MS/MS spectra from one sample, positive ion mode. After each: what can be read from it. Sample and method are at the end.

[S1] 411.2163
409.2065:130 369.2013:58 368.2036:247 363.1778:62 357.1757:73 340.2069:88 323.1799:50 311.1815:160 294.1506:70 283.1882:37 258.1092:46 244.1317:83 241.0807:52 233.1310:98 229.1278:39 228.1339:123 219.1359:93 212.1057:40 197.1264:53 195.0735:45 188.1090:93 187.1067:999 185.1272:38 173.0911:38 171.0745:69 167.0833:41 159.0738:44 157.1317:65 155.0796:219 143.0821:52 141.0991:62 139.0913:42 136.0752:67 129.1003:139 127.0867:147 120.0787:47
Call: Low-mass fragments fit 171.0745 C7H11N2O3+, 136.0752 C8H10NO+. No confident formula. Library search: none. tR 2.2 min.

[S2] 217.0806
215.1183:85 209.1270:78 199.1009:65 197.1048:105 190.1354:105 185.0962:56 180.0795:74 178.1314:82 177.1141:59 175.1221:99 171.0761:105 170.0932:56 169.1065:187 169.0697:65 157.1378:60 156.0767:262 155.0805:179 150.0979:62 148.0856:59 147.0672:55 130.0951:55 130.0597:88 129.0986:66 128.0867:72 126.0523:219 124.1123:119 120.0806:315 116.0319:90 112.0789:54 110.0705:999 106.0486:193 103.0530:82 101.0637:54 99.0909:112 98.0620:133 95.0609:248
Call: Low-mass fragments fit 148.0856 C8H10N3+, 106.0486 C3H8NO3+, 103.0530 C8H7+, 99.0909 C5H11N2+. No confident formula. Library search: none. tR 2.3 min.

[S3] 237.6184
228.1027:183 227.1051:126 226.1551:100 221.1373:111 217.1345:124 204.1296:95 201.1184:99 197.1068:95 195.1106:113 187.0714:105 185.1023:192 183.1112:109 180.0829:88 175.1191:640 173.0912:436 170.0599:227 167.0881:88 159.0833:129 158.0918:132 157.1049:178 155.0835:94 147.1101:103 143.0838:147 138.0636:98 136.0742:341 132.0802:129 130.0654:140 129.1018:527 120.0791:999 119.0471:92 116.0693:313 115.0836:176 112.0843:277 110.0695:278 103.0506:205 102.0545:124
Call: No confident formula. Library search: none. tR 2.3 min.

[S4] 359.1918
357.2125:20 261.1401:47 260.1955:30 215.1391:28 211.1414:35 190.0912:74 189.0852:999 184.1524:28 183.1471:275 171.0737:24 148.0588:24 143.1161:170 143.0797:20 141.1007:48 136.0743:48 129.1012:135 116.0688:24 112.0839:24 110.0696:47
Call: Formula candidates: C15H27N4O6+ 0.11. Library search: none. tR 2.3 min.

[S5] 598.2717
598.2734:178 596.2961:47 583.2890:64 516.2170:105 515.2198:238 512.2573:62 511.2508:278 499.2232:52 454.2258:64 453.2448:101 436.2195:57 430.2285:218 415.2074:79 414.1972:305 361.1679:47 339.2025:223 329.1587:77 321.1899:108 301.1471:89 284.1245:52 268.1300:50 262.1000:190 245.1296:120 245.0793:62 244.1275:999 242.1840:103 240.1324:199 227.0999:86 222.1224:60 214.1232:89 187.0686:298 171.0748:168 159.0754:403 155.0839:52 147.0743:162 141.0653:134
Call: Low-mass fragments fit 171.0748 C7H11N2O3+, 155.0839 C12H11+, 147.0743 C5H11N2O3+. No confident formula. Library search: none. tR 2.3 min.

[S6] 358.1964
358.1925:52[C16H28N3O6+ (precursor)] 261.1419:94[C11H21N2O5+] 254.1617:93 244.1285:162 243.1465:43[C15H19N2O+] 237.1363:83 229.0816:48 228.1667:60 227.1085:55 226.1543:96 226.1252:45 211.1425:143[C11H19N2O2+] 210.1619:54 209.0961:43 190.0867:106 189.0857:999[C7H13N2O4+] 185.0973:107 184.1542:63 183.1474:719[C10H19N2O+] 175.1155:62 173.0902:89[C7H13N2O3+] 171.0773:61 169.0993:58[C13H13+] 158.0930:53 155.0800:48[C7H11N2O2+] 148.0583:58[C5H10NO4+] 147.0749:65[C5H11N2O3+] 143.1161:245[C7H15N2O+] 130.1040:44 130.0497:85[C5H8NO3+] 129.1008:582[C6H13N2O+] 127.0829:46 115.0866:45[C5H11N2O+] 113.0680:46 112.0863:43[C5H10N3+] 110.0672:78
Call: Tentatively Pro-Ile-Glu, CCC(C)C(NC(=O)C1CCCN1)C(=O)NC(CCC(=O)O)C(=O)O or a related isomer (C16H27N3O6, [M+H]+). (p = 0.50). tR 2.4 min.

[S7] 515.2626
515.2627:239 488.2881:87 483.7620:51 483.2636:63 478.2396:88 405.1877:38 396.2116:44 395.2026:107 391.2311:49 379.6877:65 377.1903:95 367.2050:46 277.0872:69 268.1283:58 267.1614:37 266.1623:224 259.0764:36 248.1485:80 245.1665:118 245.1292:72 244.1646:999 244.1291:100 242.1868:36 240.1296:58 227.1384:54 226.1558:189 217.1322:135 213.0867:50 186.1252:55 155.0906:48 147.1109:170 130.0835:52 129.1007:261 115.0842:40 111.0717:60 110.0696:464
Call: Low-mass fragments fit 147.1109 C6H15N2O2+, 110.0696 C5H8N3+. Commonly read as 110.0696 (histidine immonium), though other structures fit. No confident formula. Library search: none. tR 2.4 min.

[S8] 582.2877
582.2880:95[C25H40N7O9+ (precursor)] 511.2532:50 456.2272:29 455.2313:300 454.2282:999 415.2356:33 414.2322:225[C18H32N5O6+] 397.1913:31 396.1867:120 378.1754:26 368.1920:34 358.1794:74 357.1761:434 339.1664:61[C20H23N2O3+] 325.1481:27 301.1854:74[C13H25N4O4+] 299.1327:35 269.1338:47 268.1284:227 244.1651:114 244.1277:127 227.1155:22 226.1537:50[C11H20N3O2+] 226.1177:189[C10H16N3O3+] 211.1056:85[C10H15N2O3+] 188.1114:31 187.1067:445[C8H15N2O3+] 183.0740:35 181.0933:36 173.0911:24 171.0739:86 155.0805:130[C7H11N2O2+] 142.0473:40 129.0998:41 127.0862:78[C6H11N2O+] 114.0523:27
Call: Ion C25H40N7O9+, likely [M+H]+ of C25H39N7O9; structure open. (p = 0.76). tR 2.4 min.
Structure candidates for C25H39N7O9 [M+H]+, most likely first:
- CC(N)C(=O)NCC(=O)N1CCCC1C(=O)N1CC(O)CC1C(=O)NCC(=O)N1CCCC1C(=O)NC(C)C(=O)O (in silico), p=0.16
- not listed, p=0.84

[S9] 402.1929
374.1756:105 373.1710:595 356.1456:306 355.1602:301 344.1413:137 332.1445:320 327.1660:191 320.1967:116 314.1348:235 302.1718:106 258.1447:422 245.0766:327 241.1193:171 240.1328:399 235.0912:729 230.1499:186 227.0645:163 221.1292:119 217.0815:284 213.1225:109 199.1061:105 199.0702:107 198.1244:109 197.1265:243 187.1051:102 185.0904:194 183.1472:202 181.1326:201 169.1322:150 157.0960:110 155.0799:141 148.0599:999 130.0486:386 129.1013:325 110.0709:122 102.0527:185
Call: Low-mass fragments fit 157.0960 C7H13N2O2+, 130.0486 C5H8NO3+, 129.1013 C6H13N2O+. No confident formula. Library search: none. tR 2.5 min.

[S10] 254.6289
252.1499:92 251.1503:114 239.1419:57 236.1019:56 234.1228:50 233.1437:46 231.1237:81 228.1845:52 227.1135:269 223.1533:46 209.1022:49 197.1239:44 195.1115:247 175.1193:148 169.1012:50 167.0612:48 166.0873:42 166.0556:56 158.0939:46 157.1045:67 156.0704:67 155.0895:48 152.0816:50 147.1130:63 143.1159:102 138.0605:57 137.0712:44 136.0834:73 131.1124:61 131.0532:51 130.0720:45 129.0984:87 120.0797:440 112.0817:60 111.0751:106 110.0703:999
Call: No confident formula. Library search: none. tR 2.5 min.

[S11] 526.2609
526.2622:177[C22H36N7O8+ (precursor)] 509.2554:27 508.2517:104 437.2123:97 419.2042:47 410.2235:25 409.2202:82 397.2179:43 392.2014:21 391.2061:89 342.2190:32 341.2158:124 340.1974:29 308.1718:21 279.1087:30 254.1485:23 251.1466:34 247.1072:21 244.1633:111[C11H22N3O3+] 234.1215:24 228.1154:101 227.1128:999[C9H15N4O3+] 223.1540:40 210.1071:25 209.1020:207[C9H13N4O2+] 187.0704:111 181.1071:63[C8H13N4O+] 169.0603:41[C7H9N2O3+] 166.0597:37 159.0753:25 156.0753:74[C6H10N3O2+] 155.0792:26 147.1104:21 138.0650:47[C6H8N3O+] 111.0734:79 110.0695:783[C5H8N3+]
Call: Tentatively CC(C)CC(NC(=O)CNC(=O)C(N)CCC(=O)O)C(=O)NC(Cc1cnc[nH]1)C(=O)NC(C)C(=O)O or a related isomer (C22H35N7O8, [M+H]+). Class: Polypeptides. (p = 0.52). tR 2.5 min.
Structure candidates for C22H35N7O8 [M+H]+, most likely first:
- CC(C)CC(NC(=O)CNC(=O)C(N)CCC(=O)O)C(=O)NC(Cc1cnc[nH]1)C(=O)NC(C)C(=O)O, p=0.24
- CCC(C)C(NC(=O)CNC(=O)C(N)CCC(=O)O)C(=O)NC(Cc1cnc[nH]1)C(=O)NC(C)C(=O)O (in silico), p=0.03
- not listed, p=0.73

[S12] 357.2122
357.2110:52[C16H29N4O5+ (precursor)] 245.1304:126 244.1281:999[C10H18N3O4+] 240.1310:45[C11H18N3O3+] 227.0997:167[C10H15N2O4+] 211.1444:43 195.1099:21 185.1622:26 183.1476:79[C10H19N2O+] 148.0776:35 147.0754:514[C5H11N2O3+] 131.0514:25 130.0477:170 129.1002:129[C6H13N2O+]
Call: Tentatively Ile-Pro-Gln, CCC(C)C(N)C(=O)N1CCCC1C(=O)NC(CCC(N)=O)C(=O)O or a related isomer (C16H28N4O5, [M+H]+). (p = 0.52). tR 2.5 min.
Structure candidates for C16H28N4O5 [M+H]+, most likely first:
- Ile-Pro-Gln, CCC(C)C(N)C(=O)N1CCCC1C(=O)NC(CCC(N)=O)C(=O)O, p=0.38
- Leu-Pro-Gln, CC(C)CC(N)C(=O)N1CCCC1C(=O)NC(CCC(N)=O)C(=O)O, p=0.20
- not listed, p=0.42

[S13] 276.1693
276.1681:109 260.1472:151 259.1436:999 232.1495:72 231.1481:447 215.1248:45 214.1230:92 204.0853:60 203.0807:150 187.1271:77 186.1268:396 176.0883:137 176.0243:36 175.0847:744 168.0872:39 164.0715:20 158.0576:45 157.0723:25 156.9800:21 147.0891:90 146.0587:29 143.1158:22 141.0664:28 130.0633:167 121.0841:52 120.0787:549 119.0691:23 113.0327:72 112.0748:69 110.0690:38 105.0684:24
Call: Low-mass fragments fit 130.0633 C9H8N+, 113.0327 C4H5N2O2+, 112.0748 C6H10NO+. Commonly read as 130.0633 (indole methylene), though other structures fit. No confident formula. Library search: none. tR 2.6 min.

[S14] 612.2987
612.3020:161 594.2846:34 511.2504:70 456.2282:50 455.2337:277 454.2292:999 426.1976:151[C23H28N3O5+] 408.1796:47[C13H26N7O8+] 398.2079:25 383.1954:28 370.1809:36 369.1742:57 358.1798:104 357.1751:428 329.1448:25 325.1487:42[C14H21N4O5+] 286.1379:38 269.1295:31 268.1277:176 256.1286:102[C12H14N7+] 244.1662:31 244.1272:130 238.1236:34 228.1331:25 217.0813:23 212.1113:24 211.1069:71[C10H15N2O3+] 187.1077:327 183.0775:40 171.0725:71 166.0846:24 159.0750:52[C6H11N2O3+] 155.0810:108[C7H11N2O2+] 129.1016:37 127.0863:46[C6H11N2O+] 110.0741:27
Call: Best ion formula, uncertain: C26H42N7O10+. (p = 0.68). tR 2.6 min.

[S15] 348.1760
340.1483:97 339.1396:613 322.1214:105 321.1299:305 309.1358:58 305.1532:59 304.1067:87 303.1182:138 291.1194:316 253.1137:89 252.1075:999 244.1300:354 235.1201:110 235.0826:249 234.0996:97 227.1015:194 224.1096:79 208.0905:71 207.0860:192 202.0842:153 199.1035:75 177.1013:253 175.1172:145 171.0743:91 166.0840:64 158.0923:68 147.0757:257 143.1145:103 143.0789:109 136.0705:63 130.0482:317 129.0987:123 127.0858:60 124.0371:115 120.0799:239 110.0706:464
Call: Low-mass fragments fit 171.0743 C7H11N2O3+, 130.0482 C5H8NO3+, 127.0858 C6H11N2O+, 120.0799 C8H10N+. Commonly read as 120.0799 (phenylalanine immonium), though other structures fit. No confident formula. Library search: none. tR 2.7 min.

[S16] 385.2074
385.2063:216[C17H29N4O6+ (precursor)] 370.2442:64 339.2012:48[C16H27N4O4+] 286.1378:43[C12H20N3O5+] 274.1873:140 273.1635:29 272.1607:246 268.1282:43 266.1230:27 257.1628:37 256.1797:38 254.1497:42 244.1273:23 235.1175:30 231.1250:50 227.1004:42[C10H15N2O4+] 226.1545:30 216.1405:103 215.1377:999[C10H19N2O3+] 211.1531:125[C10H19N4O+] 187.1416:26 183.1465:38 175.1167:31 171.0753:145[C7H11N2O3+] 169.1344:63 169.0972:22 166.0860:29 157.1091:31 155.0800:183[C7H11N2O2+] 143.0809:119[C6H11N2O2+] 141.0979:27 130.0493:23 127.0844:79 120.0811:24 112.0873:34 110.0691:167
Call: Best ion formula, uncertain: C17H29N4O6+. (p = 0.56). tR 2.8 min.

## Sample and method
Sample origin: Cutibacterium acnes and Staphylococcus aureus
MS platform: maXis
Sample metadata: treatment: coculture; setting: anaerobic culture; strain: KPA171202 and JE2; method: C18 reversed phase, ESI positive, maXis Q-TOF; medium: BHI liquid medium; material: culture supernatant XAD16 extract
Study: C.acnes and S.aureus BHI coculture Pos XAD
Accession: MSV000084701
